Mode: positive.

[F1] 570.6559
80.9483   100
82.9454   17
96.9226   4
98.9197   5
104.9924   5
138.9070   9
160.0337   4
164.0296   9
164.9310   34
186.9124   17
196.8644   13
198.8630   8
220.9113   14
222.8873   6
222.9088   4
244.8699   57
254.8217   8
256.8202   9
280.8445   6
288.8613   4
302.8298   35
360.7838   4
Reads as inorganic or metal-containing ion. (p = 0.80).

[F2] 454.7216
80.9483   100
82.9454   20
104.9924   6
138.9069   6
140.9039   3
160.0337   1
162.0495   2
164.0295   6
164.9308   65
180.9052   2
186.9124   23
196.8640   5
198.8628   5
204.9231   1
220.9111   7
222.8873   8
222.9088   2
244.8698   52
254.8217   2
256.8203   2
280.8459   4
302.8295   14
Reads as inorganic or metal-containing ion. (p = 0.80).

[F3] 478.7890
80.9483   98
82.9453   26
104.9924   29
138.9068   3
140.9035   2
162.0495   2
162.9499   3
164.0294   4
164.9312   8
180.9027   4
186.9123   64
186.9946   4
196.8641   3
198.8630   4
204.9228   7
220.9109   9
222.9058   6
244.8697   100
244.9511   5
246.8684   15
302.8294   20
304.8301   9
Reads as inorganic or metal-containing ion. (p = 0.80).

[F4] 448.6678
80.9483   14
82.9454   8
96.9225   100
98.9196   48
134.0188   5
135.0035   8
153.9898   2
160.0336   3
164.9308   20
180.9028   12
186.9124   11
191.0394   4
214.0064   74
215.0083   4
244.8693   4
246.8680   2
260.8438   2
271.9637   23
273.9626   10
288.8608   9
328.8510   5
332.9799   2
Reads as inorganic or metal-containing ion. (p = 0.80).

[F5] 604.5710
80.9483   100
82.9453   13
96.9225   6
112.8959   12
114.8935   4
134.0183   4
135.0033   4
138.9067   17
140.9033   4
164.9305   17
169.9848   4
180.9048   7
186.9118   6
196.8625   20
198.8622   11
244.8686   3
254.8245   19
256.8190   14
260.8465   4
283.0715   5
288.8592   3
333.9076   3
Reads as inorganic or metal-containing ion. (p = 0.80).

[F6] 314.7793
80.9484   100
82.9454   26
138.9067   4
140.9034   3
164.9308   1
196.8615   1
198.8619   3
Reads as inorganic or metal-containing ion. (p = 0.80).

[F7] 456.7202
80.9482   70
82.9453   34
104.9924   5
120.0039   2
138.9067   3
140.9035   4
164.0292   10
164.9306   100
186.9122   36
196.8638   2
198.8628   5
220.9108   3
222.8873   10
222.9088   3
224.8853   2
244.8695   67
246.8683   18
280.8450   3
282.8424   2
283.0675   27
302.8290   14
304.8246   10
Reads as inorganic or metal-containing ion. (p = 0.80).

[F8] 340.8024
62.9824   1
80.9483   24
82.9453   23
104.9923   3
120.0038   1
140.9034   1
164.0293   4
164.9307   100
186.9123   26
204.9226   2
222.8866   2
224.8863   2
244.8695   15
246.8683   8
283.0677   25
Reads as inorganic or metal-containing ion. (p = 0.80).

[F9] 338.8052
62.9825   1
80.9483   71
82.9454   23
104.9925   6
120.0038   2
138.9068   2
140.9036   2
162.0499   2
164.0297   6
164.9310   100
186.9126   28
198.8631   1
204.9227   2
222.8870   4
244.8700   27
Reads as inorganic or metal-containing ion. (p = 0.80).

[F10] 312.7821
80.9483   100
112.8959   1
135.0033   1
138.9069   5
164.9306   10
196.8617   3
Reads as inorganic or metal-containing ion. (p = 0.80).

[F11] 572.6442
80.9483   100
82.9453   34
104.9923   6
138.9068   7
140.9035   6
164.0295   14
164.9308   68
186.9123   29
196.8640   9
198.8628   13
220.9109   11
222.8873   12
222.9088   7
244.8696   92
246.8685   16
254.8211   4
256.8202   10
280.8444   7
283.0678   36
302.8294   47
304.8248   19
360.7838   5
Reads as inorganic or metal-containing ion. (p = 0.80).

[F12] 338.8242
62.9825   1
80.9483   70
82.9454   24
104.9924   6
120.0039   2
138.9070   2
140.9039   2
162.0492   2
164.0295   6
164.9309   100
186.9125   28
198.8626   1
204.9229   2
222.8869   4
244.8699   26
Reads as inorganic or metal-containing ion. (p = 0.80).

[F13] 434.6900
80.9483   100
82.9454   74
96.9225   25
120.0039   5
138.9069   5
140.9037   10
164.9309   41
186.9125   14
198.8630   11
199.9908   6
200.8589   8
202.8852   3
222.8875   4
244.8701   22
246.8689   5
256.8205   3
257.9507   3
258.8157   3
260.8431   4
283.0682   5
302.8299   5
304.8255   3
Reads as inorganic or metal-containing ion. (p = 0.80).

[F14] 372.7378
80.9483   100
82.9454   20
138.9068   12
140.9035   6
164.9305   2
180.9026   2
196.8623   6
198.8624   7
Reads as inorganic or metal-containing ion. (p = 0.80).

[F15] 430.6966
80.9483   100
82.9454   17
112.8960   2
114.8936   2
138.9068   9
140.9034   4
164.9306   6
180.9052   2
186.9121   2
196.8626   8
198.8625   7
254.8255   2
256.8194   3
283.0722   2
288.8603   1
Reads as inorganic or metal-containing ion. (p = 0.80).

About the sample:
Species named by the depositors: Rattus norvegicus
MS platform: Thermo Q Exactive HF-X Orbitrap
Method: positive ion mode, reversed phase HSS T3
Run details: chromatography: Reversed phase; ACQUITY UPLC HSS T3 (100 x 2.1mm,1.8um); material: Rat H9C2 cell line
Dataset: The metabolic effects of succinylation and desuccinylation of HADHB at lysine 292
